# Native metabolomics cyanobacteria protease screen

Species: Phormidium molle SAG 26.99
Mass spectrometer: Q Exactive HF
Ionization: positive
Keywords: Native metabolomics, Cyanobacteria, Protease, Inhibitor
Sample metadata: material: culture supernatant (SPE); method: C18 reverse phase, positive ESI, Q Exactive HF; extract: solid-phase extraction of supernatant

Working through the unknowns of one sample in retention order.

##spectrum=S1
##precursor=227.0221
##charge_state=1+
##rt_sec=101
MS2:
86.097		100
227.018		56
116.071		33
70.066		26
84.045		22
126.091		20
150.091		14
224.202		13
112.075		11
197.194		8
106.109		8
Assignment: Likely inorganic or metal-containing ion. This scan alone may not settle the call.

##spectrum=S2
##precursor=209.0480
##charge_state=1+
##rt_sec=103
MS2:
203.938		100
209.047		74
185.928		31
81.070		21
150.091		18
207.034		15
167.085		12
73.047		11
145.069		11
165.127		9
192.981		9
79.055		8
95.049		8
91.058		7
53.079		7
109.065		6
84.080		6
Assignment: Likely inorganic or metal-containing ion.

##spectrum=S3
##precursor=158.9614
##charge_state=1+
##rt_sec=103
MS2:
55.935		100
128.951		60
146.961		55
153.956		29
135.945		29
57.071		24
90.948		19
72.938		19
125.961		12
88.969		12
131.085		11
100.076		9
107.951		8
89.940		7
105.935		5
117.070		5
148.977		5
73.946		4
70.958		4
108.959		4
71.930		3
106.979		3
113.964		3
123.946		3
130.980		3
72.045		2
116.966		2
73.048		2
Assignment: Likely inorganic or metal-containing ion.

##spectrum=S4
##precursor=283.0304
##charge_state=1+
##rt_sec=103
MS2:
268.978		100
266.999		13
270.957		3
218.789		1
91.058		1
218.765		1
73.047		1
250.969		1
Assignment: Likely inorganic or metal-containing ion.

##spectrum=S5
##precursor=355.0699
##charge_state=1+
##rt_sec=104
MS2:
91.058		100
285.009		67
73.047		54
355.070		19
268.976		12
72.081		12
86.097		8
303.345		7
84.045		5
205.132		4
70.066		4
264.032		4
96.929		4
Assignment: Likely siloxane background ion.

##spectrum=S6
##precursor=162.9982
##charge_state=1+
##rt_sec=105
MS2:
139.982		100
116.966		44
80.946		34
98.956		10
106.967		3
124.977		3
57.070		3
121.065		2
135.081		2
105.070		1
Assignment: Likely inorganic or metal-containing ion.

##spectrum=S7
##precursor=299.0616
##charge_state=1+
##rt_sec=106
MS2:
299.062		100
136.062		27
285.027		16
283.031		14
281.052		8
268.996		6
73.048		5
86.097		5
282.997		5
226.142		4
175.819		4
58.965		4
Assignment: Precursor loses H2O to 281.052. By mass alone: 136.062 C5H6N5+, 86.097 C5H12N+. Often a marker: 136.062 (protonated adenine), 86.097 (leucine or isoleucine immonium); isomers are possible. No confident formula. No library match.

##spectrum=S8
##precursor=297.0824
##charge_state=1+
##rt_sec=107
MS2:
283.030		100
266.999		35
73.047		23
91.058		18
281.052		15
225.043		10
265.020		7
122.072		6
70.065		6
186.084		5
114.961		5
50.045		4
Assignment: Likely iron adduct ion: FeC10H25O4S+.

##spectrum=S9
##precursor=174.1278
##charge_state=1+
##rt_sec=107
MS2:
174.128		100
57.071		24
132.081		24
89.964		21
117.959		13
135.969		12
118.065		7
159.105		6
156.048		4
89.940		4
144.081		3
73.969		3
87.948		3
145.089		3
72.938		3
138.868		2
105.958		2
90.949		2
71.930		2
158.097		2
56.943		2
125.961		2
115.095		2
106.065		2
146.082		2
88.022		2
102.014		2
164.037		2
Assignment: Tentatively 2,2,4-Trimethyl-1,2-dihydroquinoline, CC1=CC(C)(C)Nc2ccccc21 (C12H15N, [M+H]+).

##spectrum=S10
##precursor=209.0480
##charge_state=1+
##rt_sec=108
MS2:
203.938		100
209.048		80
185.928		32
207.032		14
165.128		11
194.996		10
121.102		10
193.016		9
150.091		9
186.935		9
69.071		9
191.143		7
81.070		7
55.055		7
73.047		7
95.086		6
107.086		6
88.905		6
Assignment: Likely inorganic or metal-containing ion.

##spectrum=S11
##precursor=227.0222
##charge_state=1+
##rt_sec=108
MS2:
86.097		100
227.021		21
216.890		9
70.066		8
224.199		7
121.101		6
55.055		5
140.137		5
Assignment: Likely inorganic or metal-containing ion. This scan alone may not settle the call.

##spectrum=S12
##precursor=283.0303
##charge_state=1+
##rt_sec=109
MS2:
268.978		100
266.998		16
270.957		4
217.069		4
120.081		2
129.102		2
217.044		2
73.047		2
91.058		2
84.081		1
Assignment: Likely inorganic or metal-containing ion.

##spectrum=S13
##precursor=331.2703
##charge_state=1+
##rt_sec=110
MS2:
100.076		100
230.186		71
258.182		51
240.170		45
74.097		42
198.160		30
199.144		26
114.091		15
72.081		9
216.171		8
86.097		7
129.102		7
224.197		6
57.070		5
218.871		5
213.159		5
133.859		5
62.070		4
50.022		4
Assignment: Candidate ion formulas, none certain: C16H35N4O3+, score 0.62. Top candidate: [M+H]+ of C16H34N4O3. Assuming C16H35N4O3+: assigned ions: 258.182 C12H24N3O3+, 230.186 C11H24N3O2+, 216.171 C10H22N3O2+, 199.144 C10H19N2O2+, 129.102 C6H13N2O+, 114.091 C6H12NO+, 100.076 C5H10NO+, 86.097 C5H12N+, 74.097 C4H12N+, 72.081 C4H10N+, 57.070 C4H9+. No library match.

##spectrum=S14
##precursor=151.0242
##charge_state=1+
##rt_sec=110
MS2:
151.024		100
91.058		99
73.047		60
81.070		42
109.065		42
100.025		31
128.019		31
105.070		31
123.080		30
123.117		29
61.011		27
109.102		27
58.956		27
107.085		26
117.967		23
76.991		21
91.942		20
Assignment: No confident formula. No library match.

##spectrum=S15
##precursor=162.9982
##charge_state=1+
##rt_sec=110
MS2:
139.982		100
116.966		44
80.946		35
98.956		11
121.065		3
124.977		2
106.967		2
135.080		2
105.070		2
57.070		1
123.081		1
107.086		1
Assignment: Likely inorganic or metal-containing ion.

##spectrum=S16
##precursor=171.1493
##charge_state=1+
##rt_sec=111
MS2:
89.071		100 C3H9N2O+ loss of C6H10
72.045		97 C3H6NO+ loss of C6H13N
171.149		91 C9H19N2O+ precursor
83.086		24 C6H11+ loss of C3H8N2O
55.055		9 C4H7+
129.102		7 C6H13N2O+ loss of C3H6
72.081		5 C4H10N+ loss of C5H9NO
129.066		4
141.971		3
165.987		3
148.977		2
116.972		2
132.978		2
57.034		2
100.076		1
84.081		1
126.054		1
99.870		1
Assignment: Likely formula C9H18N2O ([M+H]+, ion C9H19N2O+).
Structure candidates for C9H18N2O [M+H]+, most likely first: 28% 3-Cyclohexyl-1,1-dimethylurea, CN(C)C(=O)NC1CCCCC1; 72% other

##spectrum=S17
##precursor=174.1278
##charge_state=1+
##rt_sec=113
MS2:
174.128		100 C12H16N+ precursor
57.071		25 C4H9+
132.081		25 C9H10N+ loss of C3H6
89.964		22
117.959		13
135.969		11
159.104		8 C11H13N+•
118.066		8 C8H8N+ loss of C4H8
89.940		4
145.089		4 C10H11N+•
73.970		3
118.968		3
90.948		3
124.976		3
107.951		3
88.932		3
158.097		3 C11H12N+ loss of CH4
114.056		2
146.096		2 C10H12N+ loss of C2H4
107.975		2
125.960		2
88.022		2
70.065		2 C4H8N+
58.066		2 C3H8N+
Assignment: Tentatively 2,2,4-Trimethyl-1,2-dihydroquinoline, CC1=CC(C)(C)Nc2ccccc21 (C12H15N, [M+H]+).
Structure candidates for C12H15N [M+H]+, most likely first: 64% 2,2,4-Trimethyl-1,2-dihydroquinoline, CC1=CC(C)(C)Nc2ccccc21; 6% 3-tert-butyl-1H-indole, CC(C)(C)c1c[nH]c2ccccc12; 4% 2-tert-butyl-3H-indole, CC(C)(C)C1=Nc2ccccc2C1; 26% other

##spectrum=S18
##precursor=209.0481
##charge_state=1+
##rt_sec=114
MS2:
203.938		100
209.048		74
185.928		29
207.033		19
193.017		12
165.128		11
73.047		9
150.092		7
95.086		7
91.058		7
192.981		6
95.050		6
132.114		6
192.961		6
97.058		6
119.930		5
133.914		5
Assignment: Likely inorganic or metal-containing ion.

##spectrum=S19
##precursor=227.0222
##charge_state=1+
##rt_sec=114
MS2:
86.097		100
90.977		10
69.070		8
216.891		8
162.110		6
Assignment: Likely inorganic or metal-containing ion. This scan alone may not settle the call.
